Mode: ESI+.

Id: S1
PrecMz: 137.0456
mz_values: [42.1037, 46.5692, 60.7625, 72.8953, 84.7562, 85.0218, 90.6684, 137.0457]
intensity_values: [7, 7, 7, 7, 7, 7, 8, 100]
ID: Best ion formula, uncertain: C5H5N4O+. A better scan would help confirm this. Retention 6.8 min. Energy setting: 50.

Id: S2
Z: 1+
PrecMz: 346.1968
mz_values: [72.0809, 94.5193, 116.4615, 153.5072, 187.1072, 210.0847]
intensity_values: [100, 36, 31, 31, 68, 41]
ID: Best ion formula, uncertain: C15H28N3O6+. Retention 6.8 min. Energy setting: 50.
Fragment ions: 72.0809 C4H10N+ | 187.1072 C8H15N2O3+
Structure candidates for C15H27N3O6 [M+H]+, most likely first: 5% Val-Asp-Leu, CC(C)CC(NC(=O)C(CC(=O)O)NC(=O)C(N)C(C)C)C(=O)O | 4% Val-Asp-Ile, CCC(C)C(NC(=O)C(CC(=O)O)NC(=O)C(N)C(C)C)C(=O)O | 3% COC(=O)C(NC(=O)C(CC(=O)O)NC(=O)C(N)C(C)C)C(C)C (in silico) | 88% not listed

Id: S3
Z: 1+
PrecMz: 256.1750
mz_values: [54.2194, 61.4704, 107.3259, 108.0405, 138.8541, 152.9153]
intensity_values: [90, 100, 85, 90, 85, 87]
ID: The ion is C10H26NO6+. This ion alone may not settle the call. Some main peaks are unassigned, so the spectrum may be mixed. Retention 6.8 min. Energy setting: 50.

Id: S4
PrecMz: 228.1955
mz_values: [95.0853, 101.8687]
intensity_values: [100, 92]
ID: The ion is C13H26NO2+. A better scan would help confirm this. Retention 6.8 min. Energy setting: 50.
Fragment ions: 95.0853 C7H11+

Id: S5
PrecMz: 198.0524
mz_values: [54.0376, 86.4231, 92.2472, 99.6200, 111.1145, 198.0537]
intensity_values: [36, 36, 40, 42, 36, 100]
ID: The ion is C7H13KNO3+. This ion alone may not settle the call. Some main peaks are unassigned, so the spectrum may be mixed. Retention 6.8 min. Energy setting: 50.

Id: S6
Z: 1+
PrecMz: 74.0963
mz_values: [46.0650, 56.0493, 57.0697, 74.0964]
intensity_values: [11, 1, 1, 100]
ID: The ion is C4H12N+. Likely class: Organonitrogen compounds. Retention 6.8 min. Energy setting: 50.
Fragment ions: 46.0650 C2H8N+ (loss of C2H4) | 57.0697 C4H9+ (loss of NH3) | 74.0964 C4H12N+ precursor

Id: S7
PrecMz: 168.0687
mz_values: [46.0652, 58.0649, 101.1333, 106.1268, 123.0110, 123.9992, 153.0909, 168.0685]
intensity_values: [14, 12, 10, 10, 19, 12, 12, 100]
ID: Likely 3-(dimethylamino)propane-1-sulfonic acid, CN(C)CCCS(=O)(=O)O (C5H13NO3S, [M+H]+). Retention 6.8 min. Energy setting: 50.
Fragment ions: 46.0652 C2H8N+ | 58.0649 C3H8N+ dimethyliminium | 123.0110 C3H7O3S+ (loss of C2H7N) | 168.0685 C5H14NO3S+ precursor
Structure candidates for C5H13NO3S [M+H]+, most likely first: 73% 3-(dimethylamino)propane-1-sulfonic acid, CN(C)CCCS(=O)(=O)O | 27% not listed

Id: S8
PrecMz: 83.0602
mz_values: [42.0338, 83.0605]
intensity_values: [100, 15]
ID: The ion is C4H7N2+. A better scan would help confirm this. Retention 6.8 min. Energy setting: 50.
Fragment ions: 42.0338 C2H4N+ (loss of C2H3N) | 83.0605 C4H7N2+ precursor

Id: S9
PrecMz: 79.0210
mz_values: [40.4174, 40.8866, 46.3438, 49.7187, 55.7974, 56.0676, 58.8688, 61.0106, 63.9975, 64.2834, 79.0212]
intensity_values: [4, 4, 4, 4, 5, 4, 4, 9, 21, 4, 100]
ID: Likely Dimethyl sulfoxide, C[S+](C)[O-] or a close isomer (C2H6OS, [M+H]+). Retention 6.8 min. Energy setting: 50.

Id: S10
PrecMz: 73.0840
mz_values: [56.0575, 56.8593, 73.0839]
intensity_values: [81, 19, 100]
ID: The ion is C4H10N+. The selected precursor is its M+1 isotope peak. Retention 6.8 min. Energy setting: 50.

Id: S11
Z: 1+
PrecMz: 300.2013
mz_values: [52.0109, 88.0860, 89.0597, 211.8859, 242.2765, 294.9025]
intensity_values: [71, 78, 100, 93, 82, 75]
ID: Best ion formula, uncertain: C12H30NO7+. This ion alone may not settle the call. Some main peaks are unassigned, so the spectrum may be mixed. Retention 6.8 min. Energy setting: 50.

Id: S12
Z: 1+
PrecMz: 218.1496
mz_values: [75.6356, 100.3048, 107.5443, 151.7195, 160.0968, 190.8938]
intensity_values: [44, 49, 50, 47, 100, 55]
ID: Best ion formula, uncertain: C9H20N3O3+. A better scan would help confirm this. Some main peaks are unassigned, so the spectrum may be mixed. Retention 6.8 min. Energy setting: 50.

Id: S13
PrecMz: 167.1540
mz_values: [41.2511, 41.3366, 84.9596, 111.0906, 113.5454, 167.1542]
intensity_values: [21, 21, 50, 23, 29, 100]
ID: Best ion formula, uncertain: C10H19N2+. This ion alone may not settle the call. Retention 6.8 min. Energy setting: 50.

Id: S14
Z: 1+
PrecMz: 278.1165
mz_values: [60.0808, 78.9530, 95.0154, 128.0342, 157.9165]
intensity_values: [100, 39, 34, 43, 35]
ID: Best ion formula, uncertain: C10H20N3O4S+. A better scan would help confirm this. Retention 6.8 min. Energy setting: 50.
Fragment ions: 60.0808 C3H10N+ | 95.0154 C2H7O2S+ | 128.0342 C5H6NO3+

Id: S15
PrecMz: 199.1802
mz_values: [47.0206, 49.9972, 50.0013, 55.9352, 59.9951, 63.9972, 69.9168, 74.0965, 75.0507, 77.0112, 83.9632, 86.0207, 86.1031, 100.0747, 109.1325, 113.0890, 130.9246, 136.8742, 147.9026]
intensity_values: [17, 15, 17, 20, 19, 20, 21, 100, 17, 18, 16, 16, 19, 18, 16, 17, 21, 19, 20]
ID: The ion is C11H23N2O+. A better scan would help confirm this. Some main peaks are unassigned, so the spectrum may be mixed. Retention 6.8 min. Energy setting: 50.

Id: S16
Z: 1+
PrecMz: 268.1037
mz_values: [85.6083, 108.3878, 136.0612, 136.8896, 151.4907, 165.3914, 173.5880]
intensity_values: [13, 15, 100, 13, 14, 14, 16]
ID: The ion is C10H14N5O4+. A better scan would help confirm this. Retention 6.8 min. Energy setting: 50.
Fragment ions: 136.0612 C5H6N5+
Structure candidates for C10H13N5O4 [M+H]+, most likely first: 19% 2-(hydroxymethyl)-5-(2-imino-1H-purin-9-yl)oxolane-3,4-diol, N=c1nc2c(c[nH]1)ncn2C1OC(CO)C(O)C1O | 5% Adenosine, Nc1ncnc2c1ncn2C1OC(CO)C(O)C1O | 4% 2-(6-aminopurin-9-yl)oxane-3,4,5-triol, Nc1ncnc2c1ncn2C1OCC(O)C(O)C1O | 72% not listed

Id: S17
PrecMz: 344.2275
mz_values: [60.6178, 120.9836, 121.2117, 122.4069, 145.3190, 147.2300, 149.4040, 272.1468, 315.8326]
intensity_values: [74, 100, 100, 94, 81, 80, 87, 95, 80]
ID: Best ion formula, uncertain: C14H34NO8+. A better scan would help confirm this. Some main peaks are unassigned, so the spectrum may be mixed. Retention 6.8 min. Energy setting: 50.

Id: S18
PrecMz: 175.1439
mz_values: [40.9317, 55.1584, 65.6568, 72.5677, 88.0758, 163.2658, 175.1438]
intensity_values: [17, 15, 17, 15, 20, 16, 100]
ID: The ion is C8H19N2O2+. A better scan would help confirm this. Retention 6.8 min. Energy setting: 50.

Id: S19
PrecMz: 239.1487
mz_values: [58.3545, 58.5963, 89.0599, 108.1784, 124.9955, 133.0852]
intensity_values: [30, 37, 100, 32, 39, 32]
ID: [M+H]+ of C10H22O6; best candidate, uncertain: pentaethylene glycol, OCCOCCOCCOCCOCCO. Some main peaks are unassigned, so the spectrum may be mixed. Retention 6.8 min. Energy setting: 50.

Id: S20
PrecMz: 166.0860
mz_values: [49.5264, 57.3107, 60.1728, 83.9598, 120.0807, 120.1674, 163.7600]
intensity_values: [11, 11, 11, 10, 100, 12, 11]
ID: Ion C9H12NO2+, likely [M+H]+ of C9H11NO2; structure open. A better scan would help confirm this. Retention 6.8 min. Energy setting: 50.
Fragment ions: 120.0807 C8H10N+ (loss of CH2O2)
Structure candidates for C9H11NO2 [M+H]+, most likely first: 10% Phenylalanine, NC(Cc1ccccc1)C(=O)O | 90% not listed

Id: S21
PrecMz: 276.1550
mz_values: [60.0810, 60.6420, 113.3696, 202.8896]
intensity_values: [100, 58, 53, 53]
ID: Best ion formula, uncertain: C11H22N3O5+. A better scan would help confirm this. Some main peaks are unassigned, so the spectrum may be mixed. Retention 6.8 min. Energy setting: 50.

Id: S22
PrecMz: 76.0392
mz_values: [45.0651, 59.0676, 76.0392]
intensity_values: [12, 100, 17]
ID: Best ion formula, uncertain: C2H6NO2+. A better scan would help confirm this. The spectrum may be mixed. Retention 6.8 min. Energy setting: 50.

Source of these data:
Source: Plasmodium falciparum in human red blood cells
Acquired on: Thermo Orbitrap Exploris 240
Sample: material: red blood cells; time: 8 h; strain: PfD7-GFP; treatment: vehicle (DMSO); health: infected; chromatography: HILIC; Atlantis Premier BEH Z-HILIC (100 x 2.1mm, 1.7um)
Dataset: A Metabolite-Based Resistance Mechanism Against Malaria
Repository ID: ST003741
